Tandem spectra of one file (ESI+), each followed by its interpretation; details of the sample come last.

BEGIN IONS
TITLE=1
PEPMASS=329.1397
149.0602 14 C9H9O2+
151.1453 8
169.0591 12
183.0814 18 C13H11O+
193.1193 9
211.0772 100 C14H11O2+
212.0783 27
225.0887 9 C15H13O2+
234.0984 8
251.1088 12 C17H15O2+ loss of C2H6O3
253.0838 44 C16H13O3+ loss of C3H8O2
254.1064 13
269.1116 12
270.1189 11
276.0981 8
293.1085 13
311.1253 56 C19H19O4+ loss of H2O
312.9927 9
END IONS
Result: Ion formula probably C19H21O5+. Confidence 0.57. RT = 3.2 min.
Possible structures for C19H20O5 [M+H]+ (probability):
- (2,3,6,7-tetramethoxyphenanthren-9-yl)methanol, COc1cc2cc(CO)c3cc(OC)c(OC)cc3c2cc1OC 18%
- COc1ccc2cc1Oc1ccc(cc1)CC(O)COC(=O)CC2 3%
- not listed 79%

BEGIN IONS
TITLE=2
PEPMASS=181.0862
93.0654 9
105.0324 100 C7H5O+ loss of C3H8O2
119.0410 12
123.0444 87 C7H7O2+ loss of C3H6O
137.1349 6
141.9611 8
159.9733 13
163.0329 15
163.0710 26
163.1305 11
165.0867 7
181.0860 46 precursor
END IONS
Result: Ion C10H13O3+, likely [M+H]+ of C10H12O3; structure open. A better scan would help confirm this. Confidence 0.88. RT = 3.5 min.
Possible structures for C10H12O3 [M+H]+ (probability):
- 3-hydroxypropyl benzoate, O=C(OCCCO)c1ccccc1 6%
- 2-hydroxypropyl benzoate, CC(O)COC(=O)c1ccccc1 6%
- 1-hydroxypropan-2-yl benzoate, CC(CO)OC(=O)c1ccccc1 3%
- not listed 85%

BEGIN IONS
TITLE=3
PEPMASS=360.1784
99.0453 9 C5H7O2+
105.0336 21 C7H5O+
110.0692 7
143.1113 8
162.9919 8
163.0322 13
163.0767 100 C10H11O2+
164.0735 10
167.0782 7
187.1268 11
190.1150 9
228.1377 8 C15H18NO+
229.1402 9
247.0701 7
300.9854 7
307.1993 9
309.2028 10
358.1523 10
END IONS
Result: Ion formula probably C20H26NO5+. Confidence 0.54. RT = 3.5 min

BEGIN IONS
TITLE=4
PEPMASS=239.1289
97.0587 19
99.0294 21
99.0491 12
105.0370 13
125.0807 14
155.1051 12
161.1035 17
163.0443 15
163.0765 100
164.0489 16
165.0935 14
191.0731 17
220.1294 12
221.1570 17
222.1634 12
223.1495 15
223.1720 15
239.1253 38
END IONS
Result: Composition C13H19O4+; not identified further. A better scan would help confirm this. Some main peaks are unassigned, so the spectrum may be mixed. RT = 3.5 min

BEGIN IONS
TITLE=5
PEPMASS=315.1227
81.0668 3
105.0336 12 C7H5O+ benzoyl
107.0493 14 C7H7O+ (piece *C(=O)c1ccccc1)
149.0600 100 C9H9O2+ (piece *CCOC(=O)c1ccccc1)
150.0595 7
187.1175 8
211.0730 3
281.1545 4
END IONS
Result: [M+H]+ of C18H18O5, probably Diethylene glycol dibenzoate, O=C(OCCOCCOC(=O)c1ccccc1)c1ccccc1. A better scan would help confirm this. Confidence 0.87. RT = 3.5 min.
Possible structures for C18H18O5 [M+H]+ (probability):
- Diethylene glycol dibenzoate, O=C(OCCOCCOC(=O)c1ccccc1)c1ccccc1 87%
- not listed 13%

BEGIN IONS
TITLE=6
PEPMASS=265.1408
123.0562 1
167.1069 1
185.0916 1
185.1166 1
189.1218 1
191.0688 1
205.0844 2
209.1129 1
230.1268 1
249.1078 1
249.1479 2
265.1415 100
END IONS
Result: Ion formula probably C15H21O4+. A better scan would help confirm this. RT = 3.1 min

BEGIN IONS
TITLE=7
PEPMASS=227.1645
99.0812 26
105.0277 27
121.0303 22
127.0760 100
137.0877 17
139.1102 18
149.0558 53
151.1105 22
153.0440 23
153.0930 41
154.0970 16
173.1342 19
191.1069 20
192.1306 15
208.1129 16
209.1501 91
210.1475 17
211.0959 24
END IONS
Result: Ion formula probably C13H23O3+. Some main peaks are unassigned, so the spectrum may be mixed. RT = 3.5 min

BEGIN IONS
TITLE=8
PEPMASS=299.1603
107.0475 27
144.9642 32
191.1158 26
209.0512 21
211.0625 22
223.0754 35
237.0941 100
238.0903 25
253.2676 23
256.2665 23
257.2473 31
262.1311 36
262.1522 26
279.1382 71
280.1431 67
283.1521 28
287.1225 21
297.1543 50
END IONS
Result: Ion formula probably C19H23O3+. A better scan would help confirm this. Some main peaks are unassigned, so the spectrum may be mixed. RT = 3.2 min

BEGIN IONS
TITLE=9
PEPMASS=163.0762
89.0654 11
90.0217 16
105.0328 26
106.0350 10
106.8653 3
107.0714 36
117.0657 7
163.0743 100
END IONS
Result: Ion formula probably C10H11O2+. A better scan would help confirm this. RT = 3.5 min

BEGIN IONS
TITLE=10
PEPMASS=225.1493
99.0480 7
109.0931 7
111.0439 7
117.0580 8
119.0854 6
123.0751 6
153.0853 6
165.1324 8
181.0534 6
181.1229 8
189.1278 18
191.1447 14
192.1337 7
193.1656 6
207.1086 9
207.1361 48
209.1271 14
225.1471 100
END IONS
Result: Ion formula probably C13H21O3+. RT = 3.2 min

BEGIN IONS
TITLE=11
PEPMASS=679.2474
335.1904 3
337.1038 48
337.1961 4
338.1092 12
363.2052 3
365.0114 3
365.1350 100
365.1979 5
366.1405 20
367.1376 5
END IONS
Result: Ion formula probably C35H35N8O5S+. A better scan would help confirm this. Confidence 0.66. RT = 3.5 min.
Possible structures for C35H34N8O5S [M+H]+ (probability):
- [C-]#[N+]C(=Cc1cc2c(s1)-c1ccc(N(C)CCOC(=O)NCc3ccc(COc4nc(N)nc5nc[nH]c45)cc3)cc1C2(C)C)C(=O)OC 18%
- COC(=O)C(C#N)=Cc1cc2c(s1)-c1ccc(N(C)CCOC(=O)NCc3ccc(COc4nc(N)nc5nc[nH]c45)cc3)cc1C2(C)C 10%
- not listed 72%

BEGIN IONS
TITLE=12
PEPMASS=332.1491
105.0341 5 C7H5O+
137.0655 8
149.0592 100 C9H9O2+
150.0636 9
151.0776 13
151.1013 12
165.0735 5
166.0775 7
167.0679 9
180.0806 5 C13H10N+
207.0790 5 C15H11O+
209.0947 7 C15H13O+
238.0614 5
241.0643 6
277.1703 13
285.1070 8
314.1368 6 C18H20NO4+ loss of H2O
315.1185 10
END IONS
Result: Ion formula probably C18H22NO5+. Confidence 0.56. RT = 3.4 min

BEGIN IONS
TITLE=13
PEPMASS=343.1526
105.0352 34 C7H5O+
113.0924 4
119.0881 7
153.0492 4
155.0432 5
155.1086 8
163.0763 100 C10H11O2+
164.0782 13
165.1334 5
177.0962 5
181.0484 11 C9H9O4+
184.0710 4
185.1101 5
195.0621 4
221.1152 4 C13H17O3+
223.0645 4
283.0266 4
307.1888 4
END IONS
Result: [M+H]+ of C20H22O5; probably Di(propylene glycol) dibenzoate, CC(COCC(C)OC(=O)c1ccccc1)OC(=O)c1ccccc1 or a near isomer. Likely class: Benzene and substituted derivatives. Confidence 0.74. RT = 3.5 min.
Possible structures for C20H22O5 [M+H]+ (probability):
- Di(propylene glycol) dibenzoate, CC(COCC(C)OC(=O)c1ccccc1)OC(=O)c1ccccc1 43%
- 2-(2-benzoyloxypropoxy)propyl benzoate, CC(COC(=O)c1ccccc1)OCC(C)OC(=O)c1ccccc1 11%
- 3-(3-benzoyloxypropoxy)propyl benzoate, O=C(OCCCOCCCOC(=O)c1ccccc1)c1ccccc1 7%
- not listed 39%

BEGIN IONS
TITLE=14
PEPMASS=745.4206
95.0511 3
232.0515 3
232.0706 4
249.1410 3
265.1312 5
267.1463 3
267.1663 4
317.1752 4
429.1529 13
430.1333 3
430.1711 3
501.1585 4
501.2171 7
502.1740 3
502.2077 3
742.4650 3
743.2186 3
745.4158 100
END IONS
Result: Ion formula probably C32H66NaO17+. Another ion of the same compound would help confirm this. RT = 3.1 min

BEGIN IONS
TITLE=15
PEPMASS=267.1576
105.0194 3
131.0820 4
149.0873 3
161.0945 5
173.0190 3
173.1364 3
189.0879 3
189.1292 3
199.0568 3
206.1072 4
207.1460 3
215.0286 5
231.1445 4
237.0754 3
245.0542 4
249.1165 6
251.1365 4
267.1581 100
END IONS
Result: Ion formula probably C15H23O4+. A better scan would help confirm this. RT = 3.4 min

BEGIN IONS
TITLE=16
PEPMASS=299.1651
90.0489 7
107.0491 100 C7H7O+
117.0892 10
145.0830 7
147.0831 7
157.1078 11
187.1133 19 C13H15O+
211.1180 7
221.0730 7
239.2576 10
241.0725 9
263.2249 9
265.1447 8
273.1105 8
281.0901 8
282.1581 7
297.1623 13
299.1672 7 precursor
END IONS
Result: Ion formula probably C19H23O3+. Confidence 0.83. RT = 3.2 min

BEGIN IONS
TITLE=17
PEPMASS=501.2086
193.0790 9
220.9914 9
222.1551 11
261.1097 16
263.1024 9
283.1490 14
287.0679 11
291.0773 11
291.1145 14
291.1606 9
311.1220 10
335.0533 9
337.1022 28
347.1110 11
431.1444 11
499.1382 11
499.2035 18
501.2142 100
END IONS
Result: Ion formula probably C25H34NaO9+. Another ion of the same compound would help confirm this. RT = 3.2 min

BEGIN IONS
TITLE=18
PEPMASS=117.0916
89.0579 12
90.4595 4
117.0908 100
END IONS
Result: Composition C6H13O2+; not identified further. A better scan would help confirm this. RT = 3.5 min

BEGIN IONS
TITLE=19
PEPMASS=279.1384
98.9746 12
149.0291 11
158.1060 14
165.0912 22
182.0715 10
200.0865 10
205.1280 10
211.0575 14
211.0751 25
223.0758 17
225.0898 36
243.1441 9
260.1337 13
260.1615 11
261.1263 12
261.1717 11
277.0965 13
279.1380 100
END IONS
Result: Composition C19H19O2+; not identified further. A better scan would help confirm this. RT = 3.3 min

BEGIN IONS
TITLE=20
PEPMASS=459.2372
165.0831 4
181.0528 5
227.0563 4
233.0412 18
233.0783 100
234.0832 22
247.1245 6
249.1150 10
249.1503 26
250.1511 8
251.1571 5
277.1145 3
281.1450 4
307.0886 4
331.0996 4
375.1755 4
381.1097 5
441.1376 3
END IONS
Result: Ion formula probably C26H35O7+. A better scan would help confirm this. Some main peaks are unassigned, so the spectrum may be mixed. RT = 3.5 min

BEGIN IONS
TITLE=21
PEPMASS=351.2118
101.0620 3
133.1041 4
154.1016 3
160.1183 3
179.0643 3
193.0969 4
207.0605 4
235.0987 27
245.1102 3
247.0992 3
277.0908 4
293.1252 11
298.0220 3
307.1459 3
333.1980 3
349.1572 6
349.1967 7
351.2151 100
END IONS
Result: Ion formula probably C18H32NaO5+. Another ion of the same compound would help confirm this. RT = 3.4 min

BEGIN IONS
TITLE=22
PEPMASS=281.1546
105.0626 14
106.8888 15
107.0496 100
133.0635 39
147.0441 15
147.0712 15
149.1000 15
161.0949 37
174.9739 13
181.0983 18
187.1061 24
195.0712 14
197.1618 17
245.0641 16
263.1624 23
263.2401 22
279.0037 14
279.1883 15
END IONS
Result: Ion formula probably C19H21O2+. A better scan would help confirm this. Some main peaks are unassigned, so the spectrum may be mixed. RT = 3.2 min

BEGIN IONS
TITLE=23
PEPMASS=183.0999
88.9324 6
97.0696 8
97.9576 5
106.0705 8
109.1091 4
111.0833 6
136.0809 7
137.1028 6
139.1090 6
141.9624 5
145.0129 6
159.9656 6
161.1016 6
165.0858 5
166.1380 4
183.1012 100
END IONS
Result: Composition C10H15O3+; not identified further. A better scan would help confirm this. RT = 3.3 min

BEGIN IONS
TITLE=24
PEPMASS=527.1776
155.0676 3
180.9951 4
181.0498 100 C9H9O4+
182.0562 6
185.0804 21 C9H13O4+
186.0838 4
199.0593 10 C9H11O5+
211.1051 3
233.0780 4
325.0879 6
343.1076 21
END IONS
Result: [M+H]+ of C24H30O13; a weak lead is COc1cc(C(=O)OCC2OC(Oc3cc(OC)c(OC)c(OC)c3)C(O)C(O)C2O)cc(OC)c1O or something close to it. Likely class: Tannins. Confidence 0.53. RT = 3.3 min.
Possible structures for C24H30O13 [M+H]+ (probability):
- COc1cc(C(=O)OCC2OC(Oc3cc(OC)c(OC)c(OC)c3)C(O)C(O)C2O)cc(OC)c1O 12%
- COc1cc(OC)c(OC2OC(COC(=O)c3cc(OC)c(O)c(OC)c3)C(O)C(O)C2O)c(OC)c1 (in silico) 4%
- not listed 84%

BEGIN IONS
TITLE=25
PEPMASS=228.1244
105.0329 35 C7H5O+
148.9927 5
149.0604 100 C9H9O2+ loss of C2H9NO2
150.0668 4
160.9907 5
178.9978 4
197.0102 7
209.1581 3
211.0984 76 C11H15O4+ loss of NH3
212.0988 7
215.0229 6
END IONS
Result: [M+NH4]+ of C11H14O4; best candidate, uncertain: 2-(2-Hydroxyethoxy)ethyl benzoate, O=C(OCCOCCO)c1ccccc1. Likely class: Benzene and substituted derivatives. A better scan would help confirm this. Confidence 0.70. RT = 3.3 min.
Possible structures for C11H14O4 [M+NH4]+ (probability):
- 2-(2-Hydroxyethoxy)ethyl benzoate, O=C(OCCOCCO)c1ccccc1 70%
- not listed 30%

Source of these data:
Species: Homo sapiens
Acquired on: maXis
Preparation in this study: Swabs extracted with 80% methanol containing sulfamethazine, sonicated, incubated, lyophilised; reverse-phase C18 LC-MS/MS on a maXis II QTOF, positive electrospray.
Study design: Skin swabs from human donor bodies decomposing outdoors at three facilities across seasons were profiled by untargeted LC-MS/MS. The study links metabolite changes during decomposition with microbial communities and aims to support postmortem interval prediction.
Sample: material: skin swab; method: reverse phase C18, positive ESI, maXis II; treatment: decomposition of donor body outdoors; extract: 80% methanol; clinical group: deceased
Project: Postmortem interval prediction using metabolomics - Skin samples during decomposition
